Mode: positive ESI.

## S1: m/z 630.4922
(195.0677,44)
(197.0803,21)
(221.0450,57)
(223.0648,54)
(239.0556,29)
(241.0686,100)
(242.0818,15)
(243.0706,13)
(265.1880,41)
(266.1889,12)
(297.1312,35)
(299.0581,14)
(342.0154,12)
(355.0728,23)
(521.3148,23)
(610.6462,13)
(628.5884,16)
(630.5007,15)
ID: Ion formula probably C35H68NO8+. Eluted at 612 s.

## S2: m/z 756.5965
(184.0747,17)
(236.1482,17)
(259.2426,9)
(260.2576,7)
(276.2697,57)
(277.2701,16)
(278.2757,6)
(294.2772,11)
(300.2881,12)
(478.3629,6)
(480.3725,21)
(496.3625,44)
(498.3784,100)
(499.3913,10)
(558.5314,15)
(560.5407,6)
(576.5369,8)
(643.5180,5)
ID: Likely formula C43H81NO9 ([M+H]+, ion C43H82NO9+). Confidence 0.88. Eluted at 612 s.
Peak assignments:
184.0747 = C12H10NO+
236.1482 = C10H22NO5+
259.2426 = C19H31+
260.2576 = C15H34NO2+
276.2697 = C19H34N+
300.2881 = C18H38NO2+
496.3625 = C28H50NO6+
498.3784 = C28H52NO6+
560.5407 = C37H70NO2+
576.5369 = C37H70NO3+

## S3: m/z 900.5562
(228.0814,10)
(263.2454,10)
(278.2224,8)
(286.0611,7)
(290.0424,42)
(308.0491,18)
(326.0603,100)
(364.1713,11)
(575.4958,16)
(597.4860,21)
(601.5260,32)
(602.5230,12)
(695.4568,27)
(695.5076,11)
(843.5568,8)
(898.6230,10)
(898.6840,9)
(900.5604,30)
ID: The ion is C45H84NNaO13P+. A better scan would help confirm this. Eluted at 612 s.

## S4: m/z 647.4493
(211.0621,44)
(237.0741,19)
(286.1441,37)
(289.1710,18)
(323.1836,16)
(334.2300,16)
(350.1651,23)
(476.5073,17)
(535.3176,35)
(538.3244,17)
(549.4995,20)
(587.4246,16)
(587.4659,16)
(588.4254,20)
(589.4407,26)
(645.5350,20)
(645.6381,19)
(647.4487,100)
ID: Ion formula probably C36H64NaO8+. A better scan would help confirm this. Eluted at 617 s.

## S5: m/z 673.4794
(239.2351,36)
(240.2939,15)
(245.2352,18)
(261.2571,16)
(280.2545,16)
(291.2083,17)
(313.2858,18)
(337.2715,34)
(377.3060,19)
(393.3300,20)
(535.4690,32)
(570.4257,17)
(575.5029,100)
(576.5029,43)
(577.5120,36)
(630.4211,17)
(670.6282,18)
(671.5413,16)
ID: Likely formula C37H69O8P ([M+H]+, ion C37H70O8P+). Eluted at 618 s.

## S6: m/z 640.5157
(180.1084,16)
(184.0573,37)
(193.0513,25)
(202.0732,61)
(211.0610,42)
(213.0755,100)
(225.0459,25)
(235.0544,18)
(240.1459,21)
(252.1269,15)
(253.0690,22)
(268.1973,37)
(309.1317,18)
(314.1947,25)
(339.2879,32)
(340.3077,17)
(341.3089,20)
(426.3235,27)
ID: Ion formula probably C37H70NO7+. A better scan would help confirm this. Eluted at 618 s.

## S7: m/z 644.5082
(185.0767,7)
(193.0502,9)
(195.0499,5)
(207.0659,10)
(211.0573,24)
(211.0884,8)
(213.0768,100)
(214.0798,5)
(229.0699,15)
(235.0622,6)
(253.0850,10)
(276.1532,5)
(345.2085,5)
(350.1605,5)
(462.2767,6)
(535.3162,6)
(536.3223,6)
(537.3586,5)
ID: Ion formula probably C36H70NO8+. A better scan would help confirm this. Eluted at 619 s.

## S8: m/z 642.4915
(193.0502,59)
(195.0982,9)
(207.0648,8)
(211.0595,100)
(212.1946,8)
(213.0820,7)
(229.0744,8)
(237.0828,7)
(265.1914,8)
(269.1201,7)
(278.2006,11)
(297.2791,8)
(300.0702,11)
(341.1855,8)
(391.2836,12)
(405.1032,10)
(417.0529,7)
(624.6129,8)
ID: Ion formula probably C36H68NO8+. This ion alone may not settle the call. Confidence 0.71. Eluted at 624 s.
Peak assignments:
193.0502 = C10H9O4+
207.0648 = C11H11O4+
211.0595 = C10H11O5+
297.2791 = C19H37O2+

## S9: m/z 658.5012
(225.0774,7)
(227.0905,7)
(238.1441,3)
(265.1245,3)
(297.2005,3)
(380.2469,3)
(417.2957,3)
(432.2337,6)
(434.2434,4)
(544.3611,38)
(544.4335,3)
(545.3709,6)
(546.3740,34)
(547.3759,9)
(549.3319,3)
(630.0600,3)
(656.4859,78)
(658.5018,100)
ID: Ion formula probably C38H69NNaO6+. This ion alone may not settle the call. Eluted at 629 s.

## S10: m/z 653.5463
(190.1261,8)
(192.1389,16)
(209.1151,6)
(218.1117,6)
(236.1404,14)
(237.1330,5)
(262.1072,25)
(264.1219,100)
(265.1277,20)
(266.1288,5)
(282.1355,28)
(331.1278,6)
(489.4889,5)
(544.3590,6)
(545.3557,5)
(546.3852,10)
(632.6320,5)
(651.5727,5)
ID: Ion formula probably C38H73N2O6+. This ion alone may not settle the call. Confidence 0.71. Eluted at 632 s.
Peak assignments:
192.1389 = C12H18NO+
236.1404 = C14H20O3+•
237.1330 = C10H21O6+
262.1072 = C14H16NO4+
264.1219 = C14H18NO4+

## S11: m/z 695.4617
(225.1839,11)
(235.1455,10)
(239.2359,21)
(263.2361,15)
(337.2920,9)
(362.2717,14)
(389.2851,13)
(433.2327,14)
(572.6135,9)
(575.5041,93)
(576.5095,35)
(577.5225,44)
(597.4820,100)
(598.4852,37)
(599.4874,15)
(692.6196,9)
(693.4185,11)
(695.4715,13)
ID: Likely formula C37H69O8P ([M+Na]+, ion C37H69NaO8P+). Confidence 0.93. Eluted at 632 s.
Peak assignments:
225.1839 = C14H25O2+
239.2359 = C16H31O+
263.2361 = C18H31O+
597.4820 = C37H66NaO4+ (H3PO4 lost)

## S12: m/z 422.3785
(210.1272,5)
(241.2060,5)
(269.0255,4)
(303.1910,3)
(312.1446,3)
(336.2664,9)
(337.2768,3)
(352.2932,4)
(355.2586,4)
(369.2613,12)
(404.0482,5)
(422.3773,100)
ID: Ion formula probably C30H48N+. A better scan would help confirm this. Eluted at 633 s.

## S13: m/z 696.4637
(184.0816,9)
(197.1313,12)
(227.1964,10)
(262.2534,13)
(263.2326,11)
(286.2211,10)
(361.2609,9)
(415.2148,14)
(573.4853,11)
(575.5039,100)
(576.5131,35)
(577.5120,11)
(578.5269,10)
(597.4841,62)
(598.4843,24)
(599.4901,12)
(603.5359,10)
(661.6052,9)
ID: The ion is C37H69NaO8P+. The selected precursor is its M+1 isotope peak. Eluted at 633 s.

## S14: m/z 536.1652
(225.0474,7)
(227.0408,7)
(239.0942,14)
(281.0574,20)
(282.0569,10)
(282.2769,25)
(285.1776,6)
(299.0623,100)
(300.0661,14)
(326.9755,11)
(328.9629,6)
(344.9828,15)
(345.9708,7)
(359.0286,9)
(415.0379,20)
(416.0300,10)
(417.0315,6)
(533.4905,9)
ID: Reads as siloxane background ion. A better scan would help confirm this. Confidence 0.93. Eluted at 636 s.

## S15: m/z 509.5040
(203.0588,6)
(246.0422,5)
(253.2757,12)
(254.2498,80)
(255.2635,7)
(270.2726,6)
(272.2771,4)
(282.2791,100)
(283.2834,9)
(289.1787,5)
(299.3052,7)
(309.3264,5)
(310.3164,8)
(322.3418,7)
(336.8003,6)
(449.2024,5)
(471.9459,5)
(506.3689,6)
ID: Ion formula probably C32H65N2O2+. Confidence 0.58. Eluted at 636 s.
Peak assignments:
282.2791 = C18H36NO+
299.3052 = C18H39N2O+
309.3264 = C20H41N2+

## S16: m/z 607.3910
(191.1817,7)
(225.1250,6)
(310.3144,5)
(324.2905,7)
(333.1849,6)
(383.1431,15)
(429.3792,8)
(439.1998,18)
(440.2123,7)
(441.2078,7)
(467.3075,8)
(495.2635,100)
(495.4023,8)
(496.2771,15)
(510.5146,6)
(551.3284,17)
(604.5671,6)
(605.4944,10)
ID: Ion formula probably C38H56O4P+. Confidence 0.69. Eluted at 637 s.
Peak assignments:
225.1250 = C9H22O4P+
495.2635 = C30H40O4P+
551.3284 = C34H48O4P+ (C4H8 lost)

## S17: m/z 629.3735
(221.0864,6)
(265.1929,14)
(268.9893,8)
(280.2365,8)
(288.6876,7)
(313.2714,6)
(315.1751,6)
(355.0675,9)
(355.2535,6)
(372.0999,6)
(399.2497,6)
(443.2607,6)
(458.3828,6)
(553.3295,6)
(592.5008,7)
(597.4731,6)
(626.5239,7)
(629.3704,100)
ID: Ion formula probably C38H55NaO4P+. This ion alone may not settle the call. Eluted at 637 s.

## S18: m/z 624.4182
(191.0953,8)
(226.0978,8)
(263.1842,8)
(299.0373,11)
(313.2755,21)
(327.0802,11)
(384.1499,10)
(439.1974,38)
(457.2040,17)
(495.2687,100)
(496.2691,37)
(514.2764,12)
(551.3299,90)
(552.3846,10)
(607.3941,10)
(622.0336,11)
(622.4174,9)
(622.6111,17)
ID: Ion formula probably C38H59NO4P+. This ion alone may not settle the call. Eluted at 638 s.

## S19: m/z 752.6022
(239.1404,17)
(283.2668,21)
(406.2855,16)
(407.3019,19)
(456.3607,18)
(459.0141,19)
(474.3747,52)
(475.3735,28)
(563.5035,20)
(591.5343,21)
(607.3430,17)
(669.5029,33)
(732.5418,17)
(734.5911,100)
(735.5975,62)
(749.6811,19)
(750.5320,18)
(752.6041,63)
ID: Tentatively the lipid HexCer 38:3;O2 (C44H81NO8, [M+H]+). Eluted at 639 s.

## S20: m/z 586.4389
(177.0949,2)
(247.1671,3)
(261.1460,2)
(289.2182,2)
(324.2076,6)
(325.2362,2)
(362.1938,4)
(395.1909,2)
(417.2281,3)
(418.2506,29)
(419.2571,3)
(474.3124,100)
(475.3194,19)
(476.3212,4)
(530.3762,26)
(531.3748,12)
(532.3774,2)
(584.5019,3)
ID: Likely formula C36H60NO3P ([M+H]+, ion C36H61NO3P+). Class: Benzene and substituted derivatives. Confidence 0.80. Eluted at 643 s.
Peak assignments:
418.2506 = C24H37NO3P+
474.3124 = C28H45NO3P+
475.3194 = C28H46NO3P+•
530.3762 = C32H53NO3P+ (C4H8 lost)
Chance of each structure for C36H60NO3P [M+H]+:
11% CCCCN(CCCC)P(=O)(Oc1ccc(C(C)(C)C)cc1C(C)(C)C)Oc1ccc(C(C)(C)C)cc1C(C)(C)C (in silico)
3% CC(C)(C)c1cc(C(C)(C)C)c(OP(N)(=O)Oc2c(C(C)(C)C)cc(C(C)(C)C)cc2C(C)(C)C)c(C(C)(C)C)c1 (in silico)
86% not listed

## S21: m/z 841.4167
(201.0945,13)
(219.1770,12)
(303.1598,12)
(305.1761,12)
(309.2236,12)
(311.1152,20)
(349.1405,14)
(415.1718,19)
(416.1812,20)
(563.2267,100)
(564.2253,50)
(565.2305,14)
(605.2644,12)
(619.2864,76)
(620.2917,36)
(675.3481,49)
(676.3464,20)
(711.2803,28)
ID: Ion formula probably C49H61O12+. A better scan would help confirm this. Eluted at 646 s.

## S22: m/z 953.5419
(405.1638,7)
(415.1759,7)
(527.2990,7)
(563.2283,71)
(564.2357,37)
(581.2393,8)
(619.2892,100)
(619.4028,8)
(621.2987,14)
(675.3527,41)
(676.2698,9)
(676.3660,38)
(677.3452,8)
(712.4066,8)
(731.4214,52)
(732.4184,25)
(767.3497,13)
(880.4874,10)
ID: Ion formula probably C56H74N4NaO8+. This ion alone may not settle the call. Confidence 0.54. Eluted at 646 s.
Peak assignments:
712.4066 = C44H55N3NaO4+
767.3497 = C45H50N3NaO7+•

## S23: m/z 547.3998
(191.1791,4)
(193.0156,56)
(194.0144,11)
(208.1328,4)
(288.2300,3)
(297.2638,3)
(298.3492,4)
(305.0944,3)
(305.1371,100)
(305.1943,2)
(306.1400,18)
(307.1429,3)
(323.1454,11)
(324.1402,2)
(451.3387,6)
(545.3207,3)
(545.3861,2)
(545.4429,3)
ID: Tentatively Tris(2-ethylhexyl)trimellitate, CCCCC(CC)COC(=O)c1ccc(C(=O)OCC(CC)CCCC)c(C(=O)OCC(CC)CCCC)c1 or a related isomer (C33H54O6, [M+H]+). A better scan would help confirm this. Confidence 0.53. Eluted at 650 s.
Peak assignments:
191.1791 = C14H23+
305.1371 = C17H21O5+
Chance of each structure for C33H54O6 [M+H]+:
53% Tris(2-ethylhexyl)trimellitate, CCCCC(CC)COC(=O)c1ccc(C(=O)OCC(CC)CCCC)c(C(=O)OCC(CC)CCCC)c1
21% trioctyl benzene-1,2,4-tricarboxylate, CCCCCCCCOC(=O)c1ccc(C(=O)OCCCCCCCC)c(C(=O)OCCCCCCCC)c1
26% not listed

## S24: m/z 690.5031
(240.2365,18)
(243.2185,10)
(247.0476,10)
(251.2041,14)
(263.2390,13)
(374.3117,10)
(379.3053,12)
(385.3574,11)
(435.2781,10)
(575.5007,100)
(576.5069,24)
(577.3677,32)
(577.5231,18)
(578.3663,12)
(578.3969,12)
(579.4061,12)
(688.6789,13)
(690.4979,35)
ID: Ion formula probably C37H73NO8P+. A better scan would help confirm this. Eluted at 656 s.

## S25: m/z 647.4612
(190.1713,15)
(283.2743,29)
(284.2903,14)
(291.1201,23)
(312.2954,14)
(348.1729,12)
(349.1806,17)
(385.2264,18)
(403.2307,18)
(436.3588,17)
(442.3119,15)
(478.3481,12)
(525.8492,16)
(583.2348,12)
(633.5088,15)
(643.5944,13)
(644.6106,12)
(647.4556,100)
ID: Ion formula probably C42H64O3P+. A better scan would help confirm this. Eluted at 656 s.

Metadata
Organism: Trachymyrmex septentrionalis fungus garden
MS platform: maXis
Study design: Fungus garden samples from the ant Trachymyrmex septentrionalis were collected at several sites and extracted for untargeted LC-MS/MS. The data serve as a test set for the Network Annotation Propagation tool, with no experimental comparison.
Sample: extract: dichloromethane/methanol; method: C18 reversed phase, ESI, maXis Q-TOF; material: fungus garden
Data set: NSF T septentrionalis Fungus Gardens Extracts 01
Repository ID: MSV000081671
